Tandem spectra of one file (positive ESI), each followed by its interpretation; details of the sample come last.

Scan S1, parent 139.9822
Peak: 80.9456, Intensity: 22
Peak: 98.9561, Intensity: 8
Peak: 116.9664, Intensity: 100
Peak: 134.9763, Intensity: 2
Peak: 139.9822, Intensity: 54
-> Reads as inorganic or metal-containing ion. Estimated probability 0.80. Observed at 0.0 min.

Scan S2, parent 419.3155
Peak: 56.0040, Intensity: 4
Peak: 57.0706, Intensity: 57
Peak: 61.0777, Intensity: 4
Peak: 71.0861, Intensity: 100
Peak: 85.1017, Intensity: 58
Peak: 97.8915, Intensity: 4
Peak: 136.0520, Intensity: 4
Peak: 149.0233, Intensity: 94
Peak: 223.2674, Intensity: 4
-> Ion C26H43O4+, likely [M+H]+ of C26H42O4; structure open. Likely class: Benzene and substituted derivatives. Estimated probability 0.98. Observed at 0.1 min.
Possible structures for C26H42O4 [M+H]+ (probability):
Diisononyl phthalate, CC(C)CCCCCCOC(=O)c1ccccc1C(=O)OCCCCCCC(C)C, p=0.30
Bis(3,5,5-trimethylhexyl) phthalate, CC(CCOC(=O)c1ccccc1C(=O)OCCC(C)CC(C)(C)C)CC(C)(C)C, p=0.05
bis(2,4-dimethylheptyl) benzene-1,2-dicarboxylate, CCCC(C)CC(C)COC(=O)c1ccccc1C(=O)OCC(C)CC(C)CCC, p=0.03
not listed, p=0.62
Assigned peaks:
149.0233 C8H5O3+
85.1017 C6H13+
71.0861 C5H11+
57.0706 C4H9+

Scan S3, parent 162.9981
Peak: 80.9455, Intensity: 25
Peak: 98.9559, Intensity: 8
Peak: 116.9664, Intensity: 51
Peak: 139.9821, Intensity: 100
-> Reads as inorganic or metal-containing ion. Estimated probability 0.80. Observed at 0.2 min.

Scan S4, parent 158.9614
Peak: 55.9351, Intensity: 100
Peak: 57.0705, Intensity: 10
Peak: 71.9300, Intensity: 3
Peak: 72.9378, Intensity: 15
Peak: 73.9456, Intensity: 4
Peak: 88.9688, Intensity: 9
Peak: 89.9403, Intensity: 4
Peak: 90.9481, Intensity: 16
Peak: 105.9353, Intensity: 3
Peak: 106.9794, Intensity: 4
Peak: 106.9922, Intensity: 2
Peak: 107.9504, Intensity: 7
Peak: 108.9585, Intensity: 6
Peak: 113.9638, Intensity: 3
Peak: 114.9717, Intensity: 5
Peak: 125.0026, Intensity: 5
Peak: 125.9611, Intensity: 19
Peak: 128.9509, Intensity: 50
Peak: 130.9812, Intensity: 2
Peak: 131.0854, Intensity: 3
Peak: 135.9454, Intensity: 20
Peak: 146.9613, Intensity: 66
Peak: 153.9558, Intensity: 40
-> Reads as inorganic or metal-containing ion. Estimated probability 0.80. Observed at 0.2 min.

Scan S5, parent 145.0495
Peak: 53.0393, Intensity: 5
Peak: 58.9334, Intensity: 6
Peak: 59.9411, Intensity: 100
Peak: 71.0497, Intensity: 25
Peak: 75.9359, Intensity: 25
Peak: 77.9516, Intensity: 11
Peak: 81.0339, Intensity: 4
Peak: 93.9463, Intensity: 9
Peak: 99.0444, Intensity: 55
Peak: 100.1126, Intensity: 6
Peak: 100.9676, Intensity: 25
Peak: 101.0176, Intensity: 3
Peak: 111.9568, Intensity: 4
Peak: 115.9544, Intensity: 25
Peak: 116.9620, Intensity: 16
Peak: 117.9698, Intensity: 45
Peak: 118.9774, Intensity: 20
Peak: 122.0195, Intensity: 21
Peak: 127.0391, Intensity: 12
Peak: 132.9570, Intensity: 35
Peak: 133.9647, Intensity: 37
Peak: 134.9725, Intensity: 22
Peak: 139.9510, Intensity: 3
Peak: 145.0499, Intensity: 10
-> The ion is C6H9O4+. This scan alone may not settle the call. Much of the strong signal is not assigned to this ion. Observed at 0.2 min.

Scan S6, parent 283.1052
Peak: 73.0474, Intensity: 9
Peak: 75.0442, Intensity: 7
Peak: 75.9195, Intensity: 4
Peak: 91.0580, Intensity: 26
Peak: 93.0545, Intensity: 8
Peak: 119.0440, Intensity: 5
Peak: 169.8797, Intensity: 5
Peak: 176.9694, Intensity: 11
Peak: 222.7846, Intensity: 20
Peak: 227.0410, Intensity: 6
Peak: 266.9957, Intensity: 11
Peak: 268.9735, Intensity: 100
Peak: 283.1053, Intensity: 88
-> The ion is C14H16N2NaO3+. Another ion of the same compound would help confirm this. Much of the strong signal is not assigned to this ion. Observed at 0.3 min.

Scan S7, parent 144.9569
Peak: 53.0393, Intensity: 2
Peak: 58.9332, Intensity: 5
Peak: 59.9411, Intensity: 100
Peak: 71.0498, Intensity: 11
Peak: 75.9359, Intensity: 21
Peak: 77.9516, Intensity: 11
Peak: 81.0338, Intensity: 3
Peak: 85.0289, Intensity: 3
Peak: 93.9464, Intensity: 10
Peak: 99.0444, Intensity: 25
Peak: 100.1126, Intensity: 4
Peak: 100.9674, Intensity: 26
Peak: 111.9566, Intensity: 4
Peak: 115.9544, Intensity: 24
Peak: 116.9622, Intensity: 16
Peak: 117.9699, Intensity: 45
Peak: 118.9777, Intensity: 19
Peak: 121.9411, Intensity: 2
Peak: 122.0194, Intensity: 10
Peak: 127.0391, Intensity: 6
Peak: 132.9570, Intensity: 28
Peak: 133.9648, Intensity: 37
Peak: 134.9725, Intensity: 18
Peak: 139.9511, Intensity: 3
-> Reads as inorganic or metal-containing ion. Estimated probability 0.80. Observed at 0.3 min.

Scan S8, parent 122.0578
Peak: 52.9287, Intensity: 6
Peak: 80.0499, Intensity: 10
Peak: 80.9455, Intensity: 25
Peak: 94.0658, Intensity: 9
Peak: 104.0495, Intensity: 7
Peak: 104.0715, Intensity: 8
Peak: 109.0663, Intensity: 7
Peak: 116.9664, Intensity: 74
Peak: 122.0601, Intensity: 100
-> Reads as inorganic or metal-containing ion. Estimated probability 0.80. Observed at 0.3 min.

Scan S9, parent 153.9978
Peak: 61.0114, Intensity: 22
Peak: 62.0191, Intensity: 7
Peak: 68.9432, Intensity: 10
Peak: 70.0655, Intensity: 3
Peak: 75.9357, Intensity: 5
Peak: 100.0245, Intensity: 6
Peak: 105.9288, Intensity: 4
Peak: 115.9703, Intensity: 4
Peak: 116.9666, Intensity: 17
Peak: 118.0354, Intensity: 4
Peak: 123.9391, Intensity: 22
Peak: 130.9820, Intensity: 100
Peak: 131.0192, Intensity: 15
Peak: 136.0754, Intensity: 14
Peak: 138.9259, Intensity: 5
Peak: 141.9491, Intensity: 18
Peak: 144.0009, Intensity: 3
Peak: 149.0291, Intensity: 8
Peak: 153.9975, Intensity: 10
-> Reads as inorganic or metal-containing ion. This scan alone may not settle the call. Estimated probability 0.78. Observed at 0.3 min.

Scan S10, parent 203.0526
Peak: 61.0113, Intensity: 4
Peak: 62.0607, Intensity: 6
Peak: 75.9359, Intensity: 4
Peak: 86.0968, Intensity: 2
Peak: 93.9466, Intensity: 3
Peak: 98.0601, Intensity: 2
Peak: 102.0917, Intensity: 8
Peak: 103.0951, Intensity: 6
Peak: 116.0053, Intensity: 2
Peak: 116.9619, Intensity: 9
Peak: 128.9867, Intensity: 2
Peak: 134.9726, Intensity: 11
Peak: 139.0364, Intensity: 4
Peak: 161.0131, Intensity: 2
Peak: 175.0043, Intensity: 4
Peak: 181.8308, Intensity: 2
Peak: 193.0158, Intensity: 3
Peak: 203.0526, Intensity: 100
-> Mass differences fit CH2O2 + H2O to 139.0364. By mass alone: 98.0601 C5H8NO+. Observed at 0.3 min.

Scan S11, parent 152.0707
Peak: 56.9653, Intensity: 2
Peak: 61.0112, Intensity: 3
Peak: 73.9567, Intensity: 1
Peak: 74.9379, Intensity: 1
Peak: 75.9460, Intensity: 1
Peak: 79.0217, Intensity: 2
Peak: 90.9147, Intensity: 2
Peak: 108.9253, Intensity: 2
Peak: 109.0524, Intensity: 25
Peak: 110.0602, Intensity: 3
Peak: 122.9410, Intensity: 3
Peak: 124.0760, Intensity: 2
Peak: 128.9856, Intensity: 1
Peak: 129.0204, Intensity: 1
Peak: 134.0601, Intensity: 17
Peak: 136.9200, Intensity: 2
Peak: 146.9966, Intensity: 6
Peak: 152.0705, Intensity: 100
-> Ion C8H10NO2+, likely [M+H]+ of C8H9NO2; structure open. This scan alone may not settle the call. Estimated probability 0.76. Observed at 0.3 min.
Assigned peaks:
152.0705 C8H10NO2+ (precursor)
134.0601 C8H8NO+ (H2O lost)
124.0760 C7H10NO+ (CO lost)
110.0602 C6H8NO+ (C2H2O lost)
109.0524 C6H7NO+•

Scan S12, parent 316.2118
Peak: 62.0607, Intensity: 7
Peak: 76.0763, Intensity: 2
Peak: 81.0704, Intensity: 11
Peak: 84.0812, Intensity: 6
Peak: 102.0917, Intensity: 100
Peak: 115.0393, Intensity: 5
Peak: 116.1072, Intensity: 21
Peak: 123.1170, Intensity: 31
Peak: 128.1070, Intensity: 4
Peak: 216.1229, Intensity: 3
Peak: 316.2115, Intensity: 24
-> Tentatively COC(=O)CCC(=O)OCCN1C(C)(C)CC(O)CC1(C)C or a related isomer (C16H29NO5, [M+H]+). Likely class: Fatty Acyls. Estimated probability 0.52. Observed at 0.3 min.
Possible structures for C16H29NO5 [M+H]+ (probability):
COC(=O)CCC(=O)OCCN1C(C)(C)CC(O)CC1(C)C, p=0.32
C=C(CC(=O)OC)OOCCN1C(C)(C)CC(O)CC1(C)C, p=0.06
COC(=O)CCC(=O)OCCN1C(C)(C)CCC(O)C1(C)C, p=0.05
COC(=O)CCC(=O)OC1CC(C)(C)N(CCO)C(C)(C)C1 (in silico), p=0.03
not listed, p=0.54
Assigned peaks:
316.2115 C16H30NO5+ (precursor)
123.1170 C9H15+ (C7H15NO5 lost)
116.1072 C6H14NO+
115.0393 C5H7O3+
102.0917 C5H12NO+
84.0812 C5H10N+
81.0704 C6H9+
62.0607 C2H8NO+

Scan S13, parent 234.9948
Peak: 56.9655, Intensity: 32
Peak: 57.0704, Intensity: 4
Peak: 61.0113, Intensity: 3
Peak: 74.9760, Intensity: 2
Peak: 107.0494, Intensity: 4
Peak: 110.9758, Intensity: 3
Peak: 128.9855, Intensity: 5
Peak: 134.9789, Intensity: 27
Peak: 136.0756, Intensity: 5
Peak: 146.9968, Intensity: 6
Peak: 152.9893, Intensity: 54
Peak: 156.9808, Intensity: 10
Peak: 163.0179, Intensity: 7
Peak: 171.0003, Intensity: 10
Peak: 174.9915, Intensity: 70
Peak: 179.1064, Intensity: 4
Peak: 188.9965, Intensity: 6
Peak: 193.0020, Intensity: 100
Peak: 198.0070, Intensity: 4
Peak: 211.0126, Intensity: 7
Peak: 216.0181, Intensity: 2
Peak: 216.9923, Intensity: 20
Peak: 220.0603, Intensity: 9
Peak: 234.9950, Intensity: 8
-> Likely calcium adduct ion: CaC6H11O5S+. Estimated probability 0.67. Observed at 0.3 min.

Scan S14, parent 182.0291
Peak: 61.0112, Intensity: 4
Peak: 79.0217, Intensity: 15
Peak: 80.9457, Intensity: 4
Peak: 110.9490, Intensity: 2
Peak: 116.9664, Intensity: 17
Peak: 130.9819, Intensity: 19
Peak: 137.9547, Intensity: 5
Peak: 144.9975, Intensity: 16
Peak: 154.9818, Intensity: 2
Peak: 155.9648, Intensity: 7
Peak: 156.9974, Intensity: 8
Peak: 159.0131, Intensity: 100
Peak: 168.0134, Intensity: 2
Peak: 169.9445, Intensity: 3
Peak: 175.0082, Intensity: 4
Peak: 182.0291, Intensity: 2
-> Reads as inorganic or metal-containing ion. This scan alone may not settle the call. Estimated probability 0.78. Observed at 0.3 min.

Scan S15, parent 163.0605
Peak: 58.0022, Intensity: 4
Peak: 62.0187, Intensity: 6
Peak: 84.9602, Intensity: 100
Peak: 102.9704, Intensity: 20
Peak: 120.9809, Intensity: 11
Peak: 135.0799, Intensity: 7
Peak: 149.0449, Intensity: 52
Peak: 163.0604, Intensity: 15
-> Reads as siloxane background ion. Estimated probability 0.95. Observed at 0.3 min.

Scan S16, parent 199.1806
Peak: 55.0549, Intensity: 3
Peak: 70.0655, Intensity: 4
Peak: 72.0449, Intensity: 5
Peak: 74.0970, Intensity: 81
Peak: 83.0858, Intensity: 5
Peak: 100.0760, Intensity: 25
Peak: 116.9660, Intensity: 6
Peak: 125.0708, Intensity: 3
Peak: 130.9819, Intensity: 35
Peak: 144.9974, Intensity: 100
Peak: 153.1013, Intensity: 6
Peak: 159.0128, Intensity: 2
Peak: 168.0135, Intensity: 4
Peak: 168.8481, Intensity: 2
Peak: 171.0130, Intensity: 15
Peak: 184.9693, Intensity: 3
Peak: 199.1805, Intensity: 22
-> Ion C11H23N2O+, likely [M+H]+ of C11H22N2O; structure open. Much of the strong signal is not assigned to this ion. Observed at 0.4 min.

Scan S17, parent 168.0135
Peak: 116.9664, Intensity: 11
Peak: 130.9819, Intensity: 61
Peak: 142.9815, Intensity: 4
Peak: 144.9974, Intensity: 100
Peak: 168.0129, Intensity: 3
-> Reads as inorganic or metal-containing ion. This scan alone may not settle the call. Estimated probability 0.78. Observed at 0.4 min.

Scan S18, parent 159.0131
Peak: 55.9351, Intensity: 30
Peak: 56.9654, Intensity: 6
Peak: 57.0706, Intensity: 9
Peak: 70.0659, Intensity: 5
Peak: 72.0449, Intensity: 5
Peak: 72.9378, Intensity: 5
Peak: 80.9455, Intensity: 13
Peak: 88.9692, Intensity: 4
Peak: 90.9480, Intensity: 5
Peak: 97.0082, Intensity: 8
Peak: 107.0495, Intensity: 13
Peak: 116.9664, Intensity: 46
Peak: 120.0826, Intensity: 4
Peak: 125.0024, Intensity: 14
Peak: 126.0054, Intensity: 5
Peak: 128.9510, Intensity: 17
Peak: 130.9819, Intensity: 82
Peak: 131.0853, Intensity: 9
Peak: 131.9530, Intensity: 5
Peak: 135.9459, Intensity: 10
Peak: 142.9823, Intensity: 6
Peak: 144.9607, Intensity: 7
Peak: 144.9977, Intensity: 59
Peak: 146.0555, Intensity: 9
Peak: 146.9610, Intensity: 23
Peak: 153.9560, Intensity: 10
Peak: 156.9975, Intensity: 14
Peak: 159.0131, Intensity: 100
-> Reads as inorganic or metal-containing ion. Estimated probability 0.80. Observed at 0.4 min.

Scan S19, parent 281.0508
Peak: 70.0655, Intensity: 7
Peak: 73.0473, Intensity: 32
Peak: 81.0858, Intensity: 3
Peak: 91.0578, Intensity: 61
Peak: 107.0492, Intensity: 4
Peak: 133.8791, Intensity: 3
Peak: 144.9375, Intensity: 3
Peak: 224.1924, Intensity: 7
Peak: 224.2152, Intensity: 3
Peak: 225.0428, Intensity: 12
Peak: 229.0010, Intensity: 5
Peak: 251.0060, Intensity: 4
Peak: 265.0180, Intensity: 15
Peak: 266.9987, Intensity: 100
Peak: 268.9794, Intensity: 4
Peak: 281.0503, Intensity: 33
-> Reads as siloxane background ion. Estimated probability 0.95. Observed at 0.4 min.

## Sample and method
Listed for the study as a whole: Botrytis cinerea, Bacillus subtilis
Mass spectrometer: Q Exactive HF
Method: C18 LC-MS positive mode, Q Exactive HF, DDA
Title: Botrytis-Bacillus - Interaction
MassIVE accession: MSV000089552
